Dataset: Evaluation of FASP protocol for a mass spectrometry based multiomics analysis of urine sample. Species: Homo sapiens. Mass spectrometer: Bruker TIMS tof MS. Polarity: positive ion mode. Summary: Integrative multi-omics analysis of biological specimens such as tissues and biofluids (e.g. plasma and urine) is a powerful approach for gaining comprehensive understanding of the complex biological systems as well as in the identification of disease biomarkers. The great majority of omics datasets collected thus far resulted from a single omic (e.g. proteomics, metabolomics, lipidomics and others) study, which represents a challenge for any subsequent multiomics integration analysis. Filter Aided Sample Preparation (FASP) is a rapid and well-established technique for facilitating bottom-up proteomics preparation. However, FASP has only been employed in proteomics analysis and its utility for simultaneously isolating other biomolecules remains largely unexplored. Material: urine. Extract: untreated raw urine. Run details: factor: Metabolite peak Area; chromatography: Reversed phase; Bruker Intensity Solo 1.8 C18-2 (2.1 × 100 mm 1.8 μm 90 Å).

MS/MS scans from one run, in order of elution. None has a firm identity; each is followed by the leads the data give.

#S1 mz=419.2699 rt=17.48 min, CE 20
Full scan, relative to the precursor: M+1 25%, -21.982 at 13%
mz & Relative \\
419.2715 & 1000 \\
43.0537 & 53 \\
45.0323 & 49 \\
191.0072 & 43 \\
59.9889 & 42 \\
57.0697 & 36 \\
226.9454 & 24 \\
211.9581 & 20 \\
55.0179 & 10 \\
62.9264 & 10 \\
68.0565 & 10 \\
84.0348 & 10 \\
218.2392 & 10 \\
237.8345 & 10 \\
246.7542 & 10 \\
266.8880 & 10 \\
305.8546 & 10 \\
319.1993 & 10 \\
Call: Low-mass fragments fit 57.0697 C4H9+, 55.0179 C3H3O+, 45.0323 C2H5O+, 43.0537 C3H7+.

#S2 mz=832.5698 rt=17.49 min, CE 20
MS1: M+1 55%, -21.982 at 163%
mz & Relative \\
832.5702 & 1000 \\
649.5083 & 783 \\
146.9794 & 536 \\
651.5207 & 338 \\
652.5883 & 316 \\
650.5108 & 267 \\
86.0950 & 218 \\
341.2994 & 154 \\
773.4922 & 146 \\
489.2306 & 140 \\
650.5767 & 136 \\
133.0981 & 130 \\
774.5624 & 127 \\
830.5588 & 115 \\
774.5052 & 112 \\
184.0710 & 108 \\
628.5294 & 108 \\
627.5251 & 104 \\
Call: Tentatively the lipid PC O-38:5;O (C46H84NO8P, [M+Na]+). This scan alone may not settle the call.
Annotated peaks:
- 832.5702: precursor
- 774.5052: C42H74NNaO8P+ (C4H10 lost)
- 341.2994: C21H41O3+
- 86.0950: C5H12N+

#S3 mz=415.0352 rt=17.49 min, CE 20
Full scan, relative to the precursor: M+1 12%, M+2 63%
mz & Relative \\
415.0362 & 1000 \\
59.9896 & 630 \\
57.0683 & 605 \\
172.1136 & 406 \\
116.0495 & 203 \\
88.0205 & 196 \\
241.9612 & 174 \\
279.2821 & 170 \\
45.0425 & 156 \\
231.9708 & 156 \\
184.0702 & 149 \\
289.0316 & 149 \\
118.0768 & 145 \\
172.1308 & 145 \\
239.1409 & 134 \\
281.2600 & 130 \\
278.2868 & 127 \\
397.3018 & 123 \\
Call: Low-mass fragments fit 57.0683 C4H9+.

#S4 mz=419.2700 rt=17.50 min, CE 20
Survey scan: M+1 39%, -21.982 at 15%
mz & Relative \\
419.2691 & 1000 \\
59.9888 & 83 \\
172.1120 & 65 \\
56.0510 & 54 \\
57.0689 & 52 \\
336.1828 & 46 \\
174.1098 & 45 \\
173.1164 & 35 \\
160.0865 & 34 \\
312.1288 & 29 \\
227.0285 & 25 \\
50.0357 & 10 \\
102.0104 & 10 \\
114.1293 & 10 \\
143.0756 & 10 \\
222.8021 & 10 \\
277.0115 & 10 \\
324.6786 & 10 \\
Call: Low-mass fragments fit 57.0689 C4H9+, 56.0510 C3H6N+.

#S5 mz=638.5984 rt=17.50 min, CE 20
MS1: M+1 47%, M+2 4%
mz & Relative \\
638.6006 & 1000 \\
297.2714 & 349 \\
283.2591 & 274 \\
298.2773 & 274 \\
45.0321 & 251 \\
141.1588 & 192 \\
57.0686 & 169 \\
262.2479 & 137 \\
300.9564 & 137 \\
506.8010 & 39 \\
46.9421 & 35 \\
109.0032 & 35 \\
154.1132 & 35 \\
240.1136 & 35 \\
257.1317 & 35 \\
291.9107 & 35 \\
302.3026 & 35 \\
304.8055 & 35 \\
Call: Low-mass fragments fit 57.0686 C4H9+, 45.0321 C2H5O+.

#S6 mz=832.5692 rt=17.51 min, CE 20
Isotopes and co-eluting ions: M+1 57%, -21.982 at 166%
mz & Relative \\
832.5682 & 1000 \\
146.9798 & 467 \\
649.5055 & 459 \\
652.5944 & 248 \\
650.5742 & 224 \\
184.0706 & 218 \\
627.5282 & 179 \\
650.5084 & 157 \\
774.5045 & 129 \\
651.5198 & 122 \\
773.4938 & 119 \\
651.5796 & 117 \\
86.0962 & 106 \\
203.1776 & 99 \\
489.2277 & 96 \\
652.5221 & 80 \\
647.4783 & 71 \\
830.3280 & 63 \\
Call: Tentatively the lipid PC O-38:5;O (C46H84NO8P, [M+Na]+). This scan alone may not settle the call.
Annotated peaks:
- 774.5045: C42H74NNaO8P+ (C4H10 lost)
- 146.9798: C2H5NaO4P+
- 86.0962: C5H12N+

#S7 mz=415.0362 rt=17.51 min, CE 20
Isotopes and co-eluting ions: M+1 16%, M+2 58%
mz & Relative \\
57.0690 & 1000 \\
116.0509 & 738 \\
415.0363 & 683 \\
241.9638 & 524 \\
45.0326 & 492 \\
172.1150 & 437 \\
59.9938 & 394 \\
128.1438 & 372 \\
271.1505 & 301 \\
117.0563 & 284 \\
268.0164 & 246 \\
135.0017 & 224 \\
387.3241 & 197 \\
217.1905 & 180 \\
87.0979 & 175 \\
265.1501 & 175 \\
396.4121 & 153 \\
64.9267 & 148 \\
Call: Low-mass fragments fit 128.1438 C8H18N+, 57.0690 C4H9+, 45.0326 C2H5O+.

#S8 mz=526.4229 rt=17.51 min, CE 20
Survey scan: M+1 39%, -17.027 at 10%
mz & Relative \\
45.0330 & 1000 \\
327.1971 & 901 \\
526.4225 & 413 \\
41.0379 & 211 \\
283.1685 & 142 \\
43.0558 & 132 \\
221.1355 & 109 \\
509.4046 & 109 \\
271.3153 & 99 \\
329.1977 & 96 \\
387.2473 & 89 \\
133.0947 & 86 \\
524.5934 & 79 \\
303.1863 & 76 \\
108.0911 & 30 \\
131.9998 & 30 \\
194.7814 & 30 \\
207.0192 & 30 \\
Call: Low-mass fragments fit 133.0947 C5H13N2O2+, 45.0330 C2H5O+, 43.0558 C3H7+, 41.0379 C3H5+.

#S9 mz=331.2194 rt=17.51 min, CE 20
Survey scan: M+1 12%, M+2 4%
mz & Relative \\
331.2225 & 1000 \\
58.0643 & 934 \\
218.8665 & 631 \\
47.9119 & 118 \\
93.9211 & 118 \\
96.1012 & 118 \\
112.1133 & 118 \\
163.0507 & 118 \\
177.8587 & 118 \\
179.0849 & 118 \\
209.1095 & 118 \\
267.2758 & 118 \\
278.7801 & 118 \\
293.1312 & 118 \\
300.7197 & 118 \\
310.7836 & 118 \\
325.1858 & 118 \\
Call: Low-mass fragments fit 112.1133 C7H14N+, 58.0643 C3H8N+.

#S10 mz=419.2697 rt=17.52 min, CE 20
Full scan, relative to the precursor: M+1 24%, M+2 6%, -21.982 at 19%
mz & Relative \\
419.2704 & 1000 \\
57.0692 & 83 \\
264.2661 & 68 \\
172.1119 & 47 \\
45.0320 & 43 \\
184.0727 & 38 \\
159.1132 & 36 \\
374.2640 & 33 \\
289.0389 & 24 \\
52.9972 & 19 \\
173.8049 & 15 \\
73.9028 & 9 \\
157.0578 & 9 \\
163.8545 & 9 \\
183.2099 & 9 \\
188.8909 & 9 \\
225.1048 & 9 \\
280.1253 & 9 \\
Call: Low-mass fragments fit 57.0692 C4H9+, 45.0320 C2H5O+.

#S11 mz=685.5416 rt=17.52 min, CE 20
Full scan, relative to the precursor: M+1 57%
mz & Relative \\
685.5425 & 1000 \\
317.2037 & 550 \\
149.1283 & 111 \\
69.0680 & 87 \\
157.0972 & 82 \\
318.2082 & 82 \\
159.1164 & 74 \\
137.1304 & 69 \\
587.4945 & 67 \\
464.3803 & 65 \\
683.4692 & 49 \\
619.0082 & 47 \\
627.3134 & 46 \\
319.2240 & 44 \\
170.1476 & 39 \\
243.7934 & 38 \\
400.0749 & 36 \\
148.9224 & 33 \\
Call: C45H74NaO3+; most likely C45H74O3 as [M+Na]+. No structure assigned. This scan alone may not settle the call.
Annotated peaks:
- 685.5425: precursor
- 317.2037: C18H30NaO3+
- 159.1164: C12H15+
- 69.0680: C5H9+

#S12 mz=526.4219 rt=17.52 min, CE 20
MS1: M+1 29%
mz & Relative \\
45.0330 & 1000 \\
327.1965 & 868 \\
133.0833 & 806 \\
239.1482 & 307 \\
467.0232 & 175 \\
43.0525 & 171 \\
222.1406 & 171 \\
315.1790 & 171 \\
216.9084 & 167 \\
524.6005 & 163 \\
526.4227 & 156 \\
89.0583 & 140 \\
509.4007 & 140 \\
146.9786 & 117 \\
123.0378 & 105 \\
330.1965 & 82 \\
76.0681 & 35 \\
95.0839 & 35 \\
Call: Best ion formula, uncertain: C27H60NO8+. The call may need more than this one scan.
Structure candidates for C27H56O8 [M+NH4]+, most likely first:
- 6% CCCCCCCCCCCCCOCCOCCOCCOCCOCCOCCOCCO
- 5% CCCCCCCCCCCC(C)OCCOCCOCCOCCOCCOCCOCCO (in silico)
- 3% CC(C)CCCCCCCCCCOCCOCCOCCOCCOCCOCCOCCO
- 86% none of these
Annotated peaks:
- 526.4227: precursor
- 509.4007: C27H57O8+ (NH3 lost)
- 327.1965: C14H31O8+
- 239.1482: C10H23O6+
- 45.0330: C2H5O+
- 43.0525: C3H7+

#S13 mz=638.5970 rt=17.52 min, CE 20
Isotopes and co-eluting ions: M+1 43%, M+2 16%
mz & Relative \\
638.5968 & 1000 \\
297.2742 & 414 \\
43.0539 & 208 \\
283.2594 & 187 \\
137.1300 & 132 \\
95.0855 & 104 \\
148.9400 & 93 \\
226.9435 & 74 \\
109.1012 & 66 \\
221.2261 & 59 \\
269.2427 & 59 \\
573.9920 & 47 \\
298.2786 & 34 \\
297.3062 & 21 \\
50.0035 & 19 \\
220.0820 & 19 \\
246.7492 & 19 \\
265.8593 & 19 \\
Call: Candidate ion formulas, none certain: C40H80NO4+ (score 0.31, explains 57%). Low-mass fragments fit 109.1012 C8H13+, 43.0539 C3H7+.

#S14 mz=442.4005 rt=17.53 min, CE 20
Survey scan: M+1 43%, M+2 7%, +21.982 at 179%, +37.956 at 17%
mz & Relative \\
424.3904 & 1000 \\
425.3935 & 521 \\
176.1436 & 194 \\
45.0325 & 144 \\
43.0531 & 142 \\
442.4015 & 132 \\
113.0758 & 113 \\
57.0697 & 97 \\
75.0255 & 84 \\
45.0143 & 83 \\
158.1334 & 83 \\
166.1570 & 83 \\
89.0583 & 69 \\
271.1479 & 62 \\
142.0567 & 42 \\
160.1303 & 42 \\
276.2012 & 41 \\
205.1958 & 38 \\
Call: Precursor loses H2O to 424.3904. Low-mass fragments fit 89.0583 C4H9O2+, 57.0697 C4H9+, 45.0325 C2H5O+, 43.0531 C3H7+.

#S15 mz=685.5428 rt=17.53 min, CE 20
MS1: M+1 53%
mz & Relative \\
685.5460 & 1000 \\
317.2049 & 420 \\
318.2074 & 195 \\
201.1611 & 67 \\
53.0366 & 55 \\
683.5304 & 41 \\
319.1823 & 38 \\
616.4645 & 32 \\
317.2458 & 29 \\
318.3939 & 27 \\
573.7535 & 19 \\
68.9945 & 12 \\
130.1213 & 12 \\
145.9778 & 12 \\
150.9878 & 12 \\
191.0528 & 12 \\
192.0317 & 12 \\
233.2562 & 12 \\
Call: C45H74NaO3+; most likely C45H74O3 as [M+Na]+. No structure assigned. Likely class: Steroids and steroid derivatives. This scan alone may not settle the call.
Annotated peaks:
- 685.5460: precursor
- 317.2049: C18H30NaO3+

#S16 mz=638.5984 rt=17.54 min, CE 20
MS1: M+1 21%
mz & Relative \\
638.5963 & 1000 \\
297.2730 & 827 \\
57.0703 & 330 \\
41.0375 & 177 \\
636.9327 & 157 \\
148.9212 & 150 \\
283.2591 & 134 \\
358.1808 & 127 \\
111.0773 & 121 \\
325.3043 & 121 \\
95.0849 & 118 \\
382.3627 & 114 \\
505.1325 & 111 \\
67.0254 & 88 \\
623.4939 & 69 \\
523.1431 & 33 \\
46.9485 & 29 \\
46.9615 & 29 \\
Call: Low-mass fragments fit 57.0703 C4H9+, 41.0375 C3H5+.

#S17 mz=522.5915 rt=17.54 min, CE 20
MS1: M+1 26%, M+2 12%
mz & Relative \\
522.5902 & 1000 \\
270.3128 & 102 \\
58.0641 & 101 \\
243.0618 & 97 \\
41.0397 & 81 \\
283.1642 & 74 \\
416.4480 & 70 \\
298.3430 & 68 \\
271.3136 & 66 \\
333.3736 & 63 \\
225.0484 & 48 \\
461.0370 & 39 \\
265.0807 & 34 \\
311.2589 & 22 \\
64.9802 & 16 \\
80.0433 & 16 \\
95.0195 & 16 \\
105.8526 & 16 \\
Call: Best ion formula, uncertain: C36H76N+. This scan alone may not settle the call.

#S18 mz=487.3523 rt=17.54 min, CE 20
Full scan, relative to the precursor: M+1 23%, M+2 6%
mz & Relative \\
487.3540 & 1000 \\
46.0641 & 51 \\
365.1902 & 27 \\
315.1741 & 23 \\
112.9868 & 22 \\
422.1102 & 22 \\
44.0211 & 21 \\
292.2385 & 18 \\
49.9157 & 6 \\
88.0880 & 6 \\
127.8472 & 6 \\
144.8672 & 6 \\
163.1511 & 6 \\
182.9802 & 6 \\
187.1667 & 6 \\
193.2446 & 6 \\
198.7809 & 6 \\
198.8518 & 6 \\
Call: Low-mass fragments fit 88.0880 C3H10N3+, 46.0641 C2H8N+.

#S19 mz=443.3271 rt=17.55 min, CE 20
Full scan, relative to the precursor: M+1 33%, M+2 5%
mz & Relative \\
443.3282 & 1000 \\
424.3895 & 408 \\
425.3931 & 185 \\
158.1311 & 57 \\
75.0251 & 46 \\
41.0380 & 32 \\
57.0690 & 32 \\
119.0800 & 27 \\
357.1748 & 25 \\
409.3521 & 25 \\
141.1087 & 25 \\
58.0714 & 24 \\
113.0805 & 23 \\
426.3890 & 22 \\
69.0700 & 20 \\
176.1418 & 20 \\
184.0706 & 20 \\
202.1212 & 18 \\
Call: Low-mass fragments fit 57.0690 C4H9+, 41.0380 C3H5+.

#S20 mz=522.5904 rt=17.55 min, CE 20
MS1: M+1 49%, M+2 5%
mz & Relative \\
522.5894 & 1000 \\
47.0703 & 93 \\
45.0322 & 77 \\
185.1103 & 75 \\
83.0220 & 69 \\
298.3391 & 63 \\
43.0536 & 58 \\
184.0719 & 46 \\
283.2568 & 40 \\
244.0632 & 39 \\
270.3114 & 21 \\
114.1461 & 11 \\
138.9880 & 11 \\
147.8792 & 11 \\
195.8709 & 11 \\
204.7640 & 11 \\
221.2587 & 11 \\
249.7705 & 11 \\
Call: Low-mass fragments fit 83.0220 C3H3N2O+, 45.0322 C2H5O+, 43.0536 C3H7+.

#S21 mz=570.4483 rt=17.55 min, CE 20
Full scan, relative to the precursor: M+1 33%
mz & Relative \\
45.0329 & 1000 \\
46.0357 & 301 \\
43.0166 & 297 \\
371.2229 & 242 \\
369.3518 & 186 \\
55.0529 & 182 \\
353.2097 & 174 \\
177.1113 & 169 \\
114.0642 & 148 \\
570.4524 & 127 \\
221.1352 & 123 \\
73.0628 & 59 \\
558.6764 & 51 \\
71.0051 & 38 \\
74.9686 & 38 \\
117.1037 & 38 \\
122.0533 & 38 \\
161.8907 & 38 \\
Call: Low-mass fragments fit 55.0529 C4H7+, 45.0329 C2H5O+, 43.0166 C2H3O+.

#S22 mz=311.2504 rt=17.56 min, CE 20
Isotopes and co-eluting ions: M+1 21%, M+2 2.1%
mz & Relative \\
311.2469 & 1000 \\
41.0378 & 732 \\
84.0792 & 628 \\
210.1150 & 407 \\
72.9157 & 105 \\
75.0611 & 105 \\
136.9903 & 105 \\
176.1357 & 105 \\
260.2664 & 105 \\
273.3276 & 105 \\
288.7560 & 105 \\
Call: Low-mass fragments fit 84.0792 C5H10N+, 41.0378 C3H5+. Commonly read as 84.0792 (lysine or pipecolate immonium), though other structures fit.

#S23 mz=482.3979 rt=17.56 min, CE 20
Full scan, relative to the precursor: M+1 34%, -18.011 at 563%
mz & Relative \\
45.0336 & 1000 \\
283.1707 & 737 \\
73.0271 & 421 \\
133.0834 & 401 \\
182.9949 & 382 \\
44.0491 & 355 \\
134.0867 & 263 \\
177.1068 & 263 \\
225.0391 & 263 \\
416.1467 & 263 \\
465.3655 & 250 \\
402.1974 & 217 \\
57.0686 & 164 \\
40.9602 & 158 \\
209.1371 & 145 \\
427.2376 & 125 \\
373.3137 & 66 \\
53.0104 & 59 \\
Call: Low-mass fragments fit 73.0271 C3H5O2+, 57.0686 C4H9+, 45.0336 C2H5O+, 44.0491 C2H6N+.

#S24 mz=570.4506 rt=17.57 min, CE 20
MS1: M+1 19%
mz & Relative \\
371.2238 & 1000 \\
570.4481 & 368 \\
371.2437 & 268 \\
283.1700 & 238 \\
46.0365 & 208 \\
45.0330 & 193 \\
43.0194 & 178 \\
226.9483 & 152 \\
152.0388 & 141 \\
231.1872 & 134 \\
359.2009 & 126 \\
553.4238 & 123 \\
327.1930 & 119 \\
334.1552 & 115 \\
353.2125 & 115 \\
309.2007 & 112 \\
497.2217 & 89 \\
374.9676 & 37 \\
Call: Precursor loses NH3 to 553.4238. Low-mass fragments fit 45.0330 C2H5O+, 43.0194 C2H3O+.

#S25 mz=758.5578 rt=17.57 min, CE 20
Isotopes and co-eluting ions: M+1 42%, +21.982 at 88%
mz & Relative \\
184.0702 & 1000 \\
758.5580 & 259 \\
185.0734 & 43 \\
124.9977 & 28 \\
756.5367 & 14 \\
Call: Likely the lipid PC 34:2 (C42H80NO8P, [M+H]+). This scan alone may not settle the call.
Annotated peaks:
- 758.5580: precursor
- 184.0702: C5H15NO4P+
